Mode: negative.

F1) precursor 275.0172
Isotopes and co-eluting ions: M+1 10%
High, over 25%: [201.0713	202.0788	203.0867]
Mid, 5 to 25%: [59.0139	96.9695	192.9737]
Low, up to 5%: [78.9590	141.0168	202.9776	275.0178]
The ion is C6H12O10P-. Some main peaks are unassigned, so the spectrum may be mixed. Elutes at 7.1 min. Energy setting: 30.

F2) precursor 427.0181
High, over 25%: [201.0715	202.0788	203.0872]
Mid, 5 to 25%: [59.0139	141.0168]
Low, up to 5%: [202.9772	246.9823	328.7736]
Fragments with one fitting formula: 59.0139 C2H3O2-. Formula candidates: C18H11N4O5S2- (96% of fragment height). Elutes at 7.1 min. Energy setting: 40.

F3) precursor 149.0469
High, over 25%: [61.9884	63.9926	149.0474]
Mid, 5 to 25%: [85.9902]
Best ion formula, uncertain: C6H5N4O-. Some main peaks are unassigned, so the spectrum may be mixed. The spectrum may be mixed. Elutes at 7.1 min. Energy setting: 10.

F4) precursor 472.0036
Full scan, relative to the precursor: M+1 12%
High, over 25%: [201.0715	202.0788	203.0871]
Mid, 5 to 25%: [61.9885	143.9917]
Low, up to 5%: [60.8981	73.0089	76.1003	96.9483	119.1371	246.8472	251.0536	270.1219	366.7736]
Likely copper adduct ion: CuC14H16N3O10Na-. Elutes at 7.2 min. Energy setting: 40.

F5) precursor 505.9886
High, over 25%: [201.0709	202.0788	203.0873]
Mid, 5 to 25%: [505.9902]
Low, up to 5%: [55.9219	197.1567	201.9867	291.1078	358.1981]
Likely copper adduct ion: CuC13H18N3O12Cl-. Elutes at 7.3 min. Energy setting: 10.

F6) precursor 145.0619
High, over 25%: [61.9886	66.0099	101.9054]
The ion is C5H9N2O3-. The spectrum may be mixed. Elutes at 7.4 min. Energy setting: 30.

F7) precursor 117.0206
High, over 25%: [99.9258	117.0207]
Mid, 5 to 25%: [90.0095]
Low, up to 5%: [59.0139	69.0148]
Reads as inorganic or metal-containing ion. This scan alone may not settle the call. The spectrum may be mixed. Elutes at 7.4 min. Energy setting: 50.

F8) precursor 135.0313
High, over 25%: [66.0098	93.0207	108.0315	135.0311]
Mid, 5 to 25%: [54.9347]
The ion is C5H3N4O-. The spectrum may be mixed. Elutes at 7.4 min. Energy setting: 10.

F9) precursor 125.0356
High, over 25%: [59.0139 [C2H3O2-]	125.0356 [C5H5N2O2- precursor]]
Mid, 5 to 25%: [72.8852	109.0022]
Best ion formula, uncertain: C5H5N2O2-. Elutes at 7.5 min. Energy setting: 30.

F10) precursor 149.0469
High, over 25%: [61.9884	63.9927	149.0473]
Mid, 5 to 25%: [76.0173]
Best ion formula, uncertain: C6H5N4O-. The spectrum may be mixed. Elutes at 7.6 min. Energy setting: 10.

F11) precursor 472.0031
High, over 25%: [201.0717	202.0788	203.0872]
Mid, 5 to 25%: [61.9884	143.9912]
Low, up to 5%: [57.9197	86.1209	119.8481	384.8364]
Likely copper adduct ion: CuC14H16N3O10Na-. Elutes at 7.6 min. Energy setting: 40.

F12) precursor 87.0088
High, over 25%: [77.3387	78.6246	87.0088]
The ion is C3H3O3-. May be an in-source fragment. The spectrum may be mixed. Elutes at 7.6 min. Energy setting: 20.

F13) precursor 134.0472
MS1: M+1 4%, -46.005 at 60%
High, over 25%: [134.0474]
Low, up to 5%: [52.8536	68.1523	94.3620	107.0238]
The ion is C5H4N5-. This scan alone may not settle the call. Elutes at 7.7 min. Energy setting: 10.

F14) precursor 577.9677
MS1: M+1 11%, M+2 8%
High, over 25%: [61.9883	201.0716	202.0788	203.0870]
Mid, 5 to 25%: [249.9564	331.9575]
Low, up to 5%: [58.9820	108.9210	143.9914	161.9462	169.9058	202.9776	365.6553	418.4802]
Formula candidates: C17H14N3O14P2S- (83% of fragment height). Elutes at 7.8 min. Energy setting: 40.

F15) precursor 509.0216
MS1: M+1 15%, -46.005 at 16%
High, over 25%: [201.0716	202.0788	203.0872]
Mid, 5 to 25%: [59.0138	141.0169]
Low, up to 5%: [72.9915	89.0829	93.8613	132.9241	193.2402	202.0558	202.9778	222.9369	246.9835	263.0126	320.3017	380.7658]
Likely copper adduct ion: CuC15H18N4O12-. Elutes at 7.9 min. Energy setting: 40.

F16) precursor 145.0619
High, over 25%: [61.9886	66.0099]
The ion is C5H9N2O3-. The spectrum may be mixed. Elutes at 7.9 min. Energy setting: 30.

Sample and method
Mass spectrometer: Thermo Orbitrap Exploris 120
Run type: pooled QC
Method: QC scan range m/z 70-1050
Sample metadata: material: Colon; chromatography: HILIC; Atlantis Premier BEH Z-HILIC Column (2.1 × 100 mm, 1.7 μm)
Title: Untargeted metabolomics of the colon tissues from TIGARf/f mice and TIGARf/fVil1-Cre mice
